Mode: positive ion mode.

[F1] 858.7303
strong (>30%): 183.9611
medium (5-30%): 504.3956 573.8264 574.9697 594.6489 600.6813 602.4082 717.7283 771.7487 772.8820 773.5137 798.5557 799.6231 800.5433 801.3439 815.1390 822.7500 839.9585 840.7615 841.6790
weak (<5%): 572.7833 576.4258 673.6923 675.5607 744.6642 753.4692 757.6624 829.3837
Ion formula probably C50H101NO7P+. Another ion of the same compound would help confirm this. Much of the strong signal is not assigned to this ion. Eluted at 4690 s.

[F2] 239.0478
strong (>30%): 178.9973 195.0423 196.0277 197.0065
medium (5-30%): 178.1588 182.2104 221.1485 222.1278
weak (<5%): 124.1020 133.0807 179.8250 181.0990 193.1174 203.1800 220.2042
Reads as inorganic or metal-containing ion. A better scan would help confirm this. (p = 0.78). Eluted at 4697 s.

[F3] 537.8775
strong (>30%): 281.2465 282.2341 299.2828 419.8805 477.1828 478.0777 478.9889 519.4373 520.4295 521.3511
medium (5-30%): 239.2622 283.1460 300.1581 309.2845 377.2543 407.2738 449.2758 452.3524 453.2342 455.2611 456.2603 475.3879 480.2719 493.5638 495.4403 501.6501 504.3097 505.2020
Reads as inorganic or metal-containing ion. A better scan would help confirm this. (p = 0.78). Eluted at 4700 s.

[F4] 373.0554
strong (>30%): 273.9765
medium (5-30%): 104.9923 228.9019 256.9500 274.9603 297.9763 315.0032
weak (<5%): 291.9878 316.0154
Reads as inorganic or metal-containing ion. (p = 0.80). Eluted at 4701 s.

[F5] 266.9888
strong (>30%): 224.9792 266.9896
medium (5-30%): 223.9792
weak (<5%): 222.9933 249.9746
Reads as inorganic or metal-containing ion. (p = 0.80). Eluted at 4707 s.

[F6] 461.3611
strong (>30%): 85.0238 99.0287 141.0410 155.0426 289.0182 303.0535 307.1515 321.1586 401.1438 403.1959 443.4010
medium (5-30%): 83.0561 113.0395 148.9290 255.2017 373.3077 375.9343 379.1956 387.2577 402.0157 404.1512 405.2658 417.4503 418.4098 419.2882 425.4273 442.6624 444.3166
Ion formula C29H49O4+; adduct and structure open. A better scan would help confirm this. Much of the strong signal is not assigned to this ion. Eluted at 4710 s.

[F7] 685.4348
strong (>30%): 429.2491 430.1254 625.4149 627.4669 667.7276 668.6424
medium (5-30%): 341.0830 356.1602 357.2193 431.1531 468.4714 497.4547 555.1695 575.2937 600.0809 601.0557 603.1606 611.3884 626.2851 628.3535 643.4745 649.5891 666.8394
Ion formula C42H63NaO4P+; adduct and structure open. Another ion of the same compound would help confirm this. Eluted at 4711 s.

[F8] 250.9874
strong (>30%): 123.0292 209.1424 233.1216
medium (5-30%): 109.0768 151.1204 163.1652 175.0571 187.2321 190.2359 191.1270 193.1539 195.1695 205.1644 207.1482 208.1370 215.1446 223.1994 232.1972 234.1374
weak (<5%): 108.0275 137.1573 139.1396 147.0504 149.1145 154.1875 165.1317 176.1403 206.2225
Reads as inorganic or metal-containing ion. A better scan would help confirm this. (p = 0.78). Eluted at 4712 s.

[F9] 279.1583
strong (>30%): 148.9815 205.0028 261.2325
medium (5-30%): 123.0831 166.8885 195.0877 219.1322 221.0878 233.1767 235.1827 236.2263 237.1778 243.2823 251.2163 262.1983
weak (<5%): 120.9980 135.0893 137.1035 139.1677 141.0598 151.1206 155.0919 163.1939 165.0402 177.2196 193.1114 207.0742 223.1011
Ion formula probably C16H23O4+. Much of the strong signal is not assigned to this ion. Eluted at 4715 s.

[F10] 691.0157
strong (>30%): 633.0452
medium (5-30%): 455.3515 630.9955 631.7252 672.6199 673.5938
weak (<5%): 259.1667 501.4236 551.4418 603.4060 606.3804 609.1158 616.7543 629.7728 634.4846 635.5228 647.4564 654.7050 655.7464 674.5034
Reads as inorganic or metal-containing ion. A better scan would help confirm this. (p = 0.78). Eluted at 4721 s.

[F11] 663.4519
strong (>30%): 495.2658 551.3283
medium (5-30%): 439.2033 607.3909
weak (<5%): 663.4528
Tentatively Tris(2,4-di-tert-butylphenyl)phosphate, CC(C)(C)c1ccc(OP(=O)(Oc2ccc(C(C)(C)C)cc2C(C)(C)C)Oc2ccc(C(C)(C)C)cc2C(C)(C)C)c(C(C)(C)C)c1 (C42H63O4P, [M+H]+). Likely class: Organic phosphoric acids and derivatives. (p = 0.54). Eluted at 4722 s.
Peaks: 663.4528 C42H64O4P+ (precursor); 607.3909 C38H56O4P+ (loss of C4H8); 551.3283 C34H48O4P+; 495.2658 C30H40O4P+; 439.2033 C26H32O4P+
Structure candidates for C42H63O4P [M+H]+, most likely first: Tris(2,4-di-tert-butylphenyl)phosphate, CC(C)(C)c1ccc(OP(=O)(Oc2ccc(C(C)(C)C)cc2C(C)(C)C)Oc2ccc(C(C)(C)C)cc2C(C)(C)C)c(C(C)(C)C)c1, p=0.54; tris(3,5-ditert-butylphenyl) phosphate, CC(C)(C)c1cc(OP(=O)(Oc2cc(C(C)(C)C)cc(C(C)(C)C)c2)Oc2cc(C(C)(C)C)cc(C(C)(C)C)c2)cc(C(C)(C)C)c1, p=0.04; something else, p=0.42

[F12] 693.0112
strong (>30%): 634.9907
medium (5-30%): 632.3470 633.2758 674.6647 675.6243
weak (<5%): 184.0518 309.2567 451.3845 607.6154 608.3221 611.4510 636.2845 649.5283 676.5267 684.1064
Reads as inorganic or metal-containing ion. A better scan would help confirm this. (p = 0.78). Eluted at 4729 s.

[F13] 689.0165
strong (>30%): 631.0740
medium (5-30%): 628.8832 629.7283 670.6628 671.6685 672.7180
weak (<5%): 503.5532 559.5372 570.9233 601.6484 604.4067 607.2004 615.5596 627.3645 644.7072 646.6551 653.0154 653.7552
Reads as inorganic or metal-containing ion. A better scan would help confirm this. (p = 0.78). Eluted at 4730 s.

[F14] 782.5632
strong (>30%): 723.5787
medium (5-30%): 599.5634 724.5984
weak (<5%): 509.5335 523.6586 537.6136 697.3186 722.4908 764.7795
Ion formula C42H82NNaO8P+; adduct and structure open. A better scan would help confirm this. Eluted at 4735 s.

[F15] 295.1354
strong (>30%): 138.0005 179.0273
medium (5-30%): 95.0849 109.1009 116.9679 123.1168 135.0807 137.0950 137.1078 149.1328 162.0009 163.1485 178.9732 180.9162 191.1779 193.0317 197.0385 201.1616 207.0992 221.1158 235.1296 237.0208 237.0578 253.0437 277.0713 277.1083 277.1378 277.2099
Small ions: 163.1485 C12H19+, 149.1328 C11H17+, 135.0807 C9H11O+, 123.1168 C9H15+, 109.1009 C8H13+, 95.0849 C7H11+. Eluted at 4735 s.

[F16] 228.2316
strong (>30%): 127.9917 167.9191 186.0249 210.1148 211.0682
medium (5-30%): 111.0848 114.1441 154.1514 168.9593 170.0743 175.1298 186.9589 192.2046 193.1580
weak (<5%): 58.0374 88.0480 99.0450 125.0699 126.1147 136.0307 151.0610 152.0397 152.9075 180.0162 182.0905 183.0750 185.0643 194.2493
Ion formula probably C14H30NO+. Much of the strong signal is not assigned to this ion. Eluted at 4739 s.

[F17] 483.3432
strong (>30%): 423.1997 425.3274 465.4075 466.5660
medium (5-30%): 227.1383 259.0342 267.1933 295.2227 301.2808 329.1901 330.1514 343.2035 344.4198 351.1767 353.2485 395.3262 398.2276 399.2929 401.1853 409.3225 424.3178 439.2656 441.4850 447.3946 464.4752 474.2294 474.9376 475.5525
Ion formula C29H48NaO4+; adduct and structure open. A better scan would help confirm this. Eluted at 4744 s.

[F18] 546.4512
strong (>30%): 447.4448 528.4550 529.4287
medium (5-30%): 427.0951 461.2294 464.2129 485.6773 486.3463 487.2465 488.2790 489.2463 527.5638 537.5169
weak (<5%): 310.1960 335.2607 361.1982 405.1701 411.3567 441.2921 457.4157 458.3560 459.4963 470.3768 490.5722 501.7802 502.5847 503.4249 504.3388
Ion formula probably C34H60NO4+. A better scan would help confirm this. Eluted at 4745 s.

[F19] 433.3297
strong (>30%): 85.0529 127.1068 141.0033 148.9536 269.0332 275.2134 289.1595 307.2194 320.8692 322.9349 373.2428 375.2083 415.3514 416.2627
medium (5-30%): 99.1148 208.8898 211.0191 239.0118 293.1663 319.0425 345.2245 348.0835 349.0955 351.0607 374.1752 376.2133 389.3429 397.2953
Ion formula probably C27H45O4+. Much of the strong signal is not assigned to this ion. Eluted at 4747 s.

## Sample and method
Organism: Homo sapiens
MS platform: LTQ Orbitrap Velos
Preparation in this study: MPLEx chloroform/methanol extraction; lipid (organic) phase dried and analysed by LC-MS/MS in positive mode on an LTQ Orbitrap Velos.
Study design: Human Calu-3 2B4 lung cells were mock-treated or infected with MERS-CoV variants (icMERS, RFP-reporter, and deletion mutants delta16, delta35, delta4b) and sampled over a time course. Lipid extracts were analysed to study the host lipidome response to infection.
Run details: treatment: MERS-CoV delta4b mutant infection; method: lipidomics, positive mode; material: Calu-3 2B4 cells; time: 3 hours
Title: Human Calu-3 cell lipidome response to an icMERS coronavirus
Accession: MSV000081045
